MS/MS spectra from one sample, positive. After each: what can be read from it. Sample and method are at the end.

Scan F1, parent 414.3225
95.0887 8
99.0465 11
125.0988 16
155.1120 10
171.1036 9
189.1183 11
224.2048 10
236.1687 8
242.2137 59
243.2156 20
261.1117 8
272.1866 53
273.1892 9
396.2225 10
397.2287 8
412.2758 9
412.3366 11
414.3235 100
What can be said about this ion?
Fragments with one fitting formula: 125.0988 C8H13O+, 99.0465 C5H7O2+. No confident formula. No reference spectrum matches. Elutes at 269 s.

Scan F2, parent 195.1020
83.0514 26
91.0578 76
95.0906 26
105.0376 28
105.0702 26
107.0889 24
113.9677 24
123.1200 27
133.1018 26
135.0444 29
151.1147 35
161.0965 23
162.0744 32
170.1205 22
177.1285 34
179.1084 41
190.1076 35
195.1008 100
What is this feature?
Fragments with one fitting formula: 83.0514 C5H7O+. No confident formula. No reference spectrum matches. Elutes at 226 s.

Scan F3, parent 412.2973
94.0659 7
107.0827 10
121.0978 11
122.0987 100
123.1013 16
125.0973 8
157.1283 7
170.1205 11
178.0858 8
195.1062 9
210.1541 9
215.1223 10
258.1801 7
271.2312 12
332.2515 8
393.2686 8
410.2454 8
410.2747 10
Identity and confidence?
Fragments with one fitting formula: 170.1205 C9H16NO2+, 122.0987 C8H12N+. No confident formula. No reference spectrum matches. Elutes at 291 s.

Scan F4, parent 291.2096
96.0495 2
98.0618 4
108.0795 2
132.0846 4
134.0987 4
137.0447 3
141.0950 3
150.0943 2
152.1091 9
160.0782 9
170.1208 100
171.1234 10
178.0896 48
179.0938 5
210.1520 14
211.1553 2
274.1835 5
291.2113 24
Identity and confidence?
Tentative composition C17H27N2O2+. (p = 0.81). Elutes at 183 s.
Peak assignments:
  m/z 291.2113 C17H27N2O2+ precursor
  m/z 274.1835 C17H24NO2+ loss of NH3
  m/z 210.1520 C12H20NO2+ loss of C5H7N
  m/z 178.0896 C10H12NO2+
  m/z 170.1208 C9H16NO2+
  m/z 160.0782 C10H10NO+
  m/z 152.1091 C9H14NO+

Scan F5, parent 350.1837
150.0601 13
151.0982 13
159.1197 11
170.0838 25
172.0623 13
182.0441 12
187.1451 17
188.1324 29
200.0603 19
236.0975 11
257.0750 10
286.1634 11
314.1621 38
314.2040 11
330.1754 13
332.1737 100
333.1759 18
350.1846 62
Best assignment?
Tentative composition C15H28NO8+. This scan alone may not settle the call. (p = 0.79). Elutes at 109 s.
Peak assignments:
  m/z 350.1846 C15H28NO8+ precursor
  m/z 332.1737 C15H26NO7+ loss of H2O
  m/z 314.1621 C15H24NO6+ loss of 2 H2O
  m/z 172.0623 C7H10NO4+
  m/z 170.0838 C8H12NO3+
  m/z 159.1197 C12H15+
  m/z 151.0982 C6H15O4+

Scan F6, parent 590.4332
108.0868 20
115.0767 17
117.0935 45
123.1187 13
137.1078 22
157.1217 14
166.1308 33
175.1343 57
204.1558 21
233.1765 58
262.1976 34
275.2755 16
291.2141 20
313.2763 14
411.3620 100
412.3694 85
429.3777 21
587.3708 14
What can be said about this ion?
Fragments with one fitting formula: 123.1187 C9H15+, 117.0935 C6H13O2+. No confident formula. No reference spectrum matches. Elutes at 455 s.

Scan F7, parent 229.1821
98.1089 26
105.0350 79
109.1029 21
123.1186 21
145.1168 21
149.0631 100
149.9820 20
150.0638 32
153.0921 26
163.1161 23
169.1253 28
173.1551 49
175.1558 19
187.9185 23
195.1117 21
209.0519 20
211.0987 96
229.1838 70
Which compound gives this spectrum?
Tentative composition C13H25O3+. This ion alone may not settle the call. Much of the strong signal is not assigned to this ion. Elutes at 304 s.

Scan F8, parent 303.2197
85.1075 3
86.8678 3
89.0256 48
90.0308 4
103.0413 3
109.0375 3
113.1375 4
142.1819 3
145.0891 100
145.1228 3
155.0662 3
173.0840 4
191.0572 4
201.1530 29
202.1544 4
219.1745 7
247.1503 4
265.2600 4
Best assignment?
Composition C16H31O5+; not identified further. This scan alone may not settle the call. Much of the strong signal is not assigned to this ion. Elutes at 405 s.

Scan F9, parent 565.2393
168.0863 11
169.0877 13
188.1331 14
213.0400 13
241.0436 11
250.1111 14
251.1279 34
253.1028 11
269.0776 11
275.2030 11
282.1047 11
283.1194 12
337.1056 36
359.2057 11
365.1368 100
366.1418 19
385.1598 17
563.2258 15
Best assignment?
Candidate ion formulas, none certain: C22H37N4O13+ (100% of fragment height). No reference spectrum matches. Elutes at 112 s.

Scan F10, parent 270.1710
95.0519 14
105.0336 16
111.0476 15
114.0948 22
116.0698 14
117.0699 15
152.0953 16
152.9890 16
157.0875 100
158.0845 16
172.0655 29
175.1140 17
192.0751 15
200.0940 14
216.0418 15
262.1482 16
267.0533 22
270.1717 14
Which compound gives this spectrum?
Candidate ion formulas, none certain: C14H24NO4+ (30% of fragment height). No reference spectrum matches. Elutes at 65 s.

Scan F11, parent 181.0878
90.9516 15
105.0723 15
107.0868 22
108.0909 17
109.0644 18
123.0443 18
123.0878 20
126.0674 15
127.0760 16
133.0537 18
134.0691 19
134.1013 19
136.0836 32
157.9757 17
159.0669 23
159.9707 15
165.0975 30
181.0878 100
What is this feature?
Tentative composition C10H13O3+. Elutes at 226 s.

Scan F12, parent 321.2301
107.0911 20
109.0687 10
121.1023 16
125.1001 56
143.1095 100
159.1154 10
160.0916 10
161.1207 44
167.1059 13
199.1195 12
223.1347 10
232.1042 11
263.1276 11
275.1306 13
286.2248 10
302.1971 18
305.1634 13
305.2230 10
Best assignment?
Composition C16H33O6+; not identified further. This scan alone may not settle the call. Much of the strong signal is not assigned to this ion. Elutes at 160 s.

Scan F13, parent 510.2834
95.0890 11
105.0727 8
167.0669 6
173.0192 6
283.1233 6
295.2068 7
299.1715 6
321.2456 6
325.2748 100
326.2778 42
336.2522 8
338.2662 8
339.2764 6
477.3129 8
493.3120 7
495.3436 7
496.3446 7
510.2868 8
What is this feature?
Tentative composition C23H45NO9P+. (p = 0.57). Elutes at 338 s.
Peak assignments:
  m/z 510.2868 C23H45NO9P+ precursor
  m/z 325.2748 C20H37O3+
  m/z 321.2456 C20H33O3+

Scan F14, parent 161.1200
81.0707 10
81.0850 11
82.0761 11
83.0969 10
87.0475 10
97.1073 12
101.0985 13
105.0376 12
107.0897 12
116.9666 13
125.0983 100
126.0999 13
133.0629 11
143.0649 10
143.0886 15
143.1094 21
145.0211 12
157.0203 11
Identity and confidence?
Tentative composition C8H17O3+. This ion alone may not settle the call. Elutes at 199 s.

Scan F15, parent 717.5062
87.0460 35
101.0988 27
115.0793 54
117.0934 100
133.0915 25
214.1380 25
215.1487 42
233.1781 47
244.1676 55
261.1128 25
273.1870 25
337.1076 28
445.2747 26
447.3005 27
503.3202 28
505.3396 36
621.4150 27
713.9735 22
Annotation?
Fragments with one fitting formula: 117.0934 C6H13O2+, 87.0460 C4H7O2+. No confident formula. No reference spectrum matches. Elutes at 502 s.

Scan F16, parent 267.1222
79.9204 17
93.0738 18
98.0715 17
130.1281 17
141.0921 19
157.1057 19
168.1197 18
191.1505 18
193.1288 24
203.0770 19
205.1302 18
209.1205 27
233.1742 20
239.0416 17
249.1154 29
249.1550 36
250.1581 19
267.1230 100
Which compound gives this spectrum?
Tentative composition C12H20NaO5+. The call may need more than this one scan. Much of the strong signal is not assigned to this ion. Elutes at 139 s.

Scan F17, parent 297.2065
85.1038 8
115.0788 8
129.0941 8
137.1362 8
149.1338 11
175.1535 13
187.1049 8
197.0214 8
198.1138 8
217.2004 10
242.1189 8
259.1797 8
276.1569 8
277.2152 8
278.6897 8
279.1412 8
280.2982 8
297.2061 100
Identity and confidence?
Composition C15H30NaO4+; not identified further. This ion alone may not settle the call. Elutes at 351 s.

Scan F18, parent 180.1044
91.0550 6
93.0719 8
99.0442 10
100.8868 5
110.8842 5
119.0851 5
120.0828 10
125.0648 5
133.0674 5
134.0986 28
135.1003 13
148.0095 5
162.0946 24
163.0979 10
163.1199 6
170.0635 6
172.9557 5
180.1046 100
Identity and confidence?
Ion C10H14NO2+, likely [M+H]+ of C10H13NO2; structure open. Elutes at 191 s.

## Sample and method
Organism: Homo sapiens
Mass spectrometer: maXis
Preparation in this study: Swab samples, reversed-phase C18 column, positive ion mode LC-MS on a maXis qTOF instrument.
This injection: method: C18 column, positive mode, maXis; material: swab, mouth
Dataset: Surferbiome Morocco
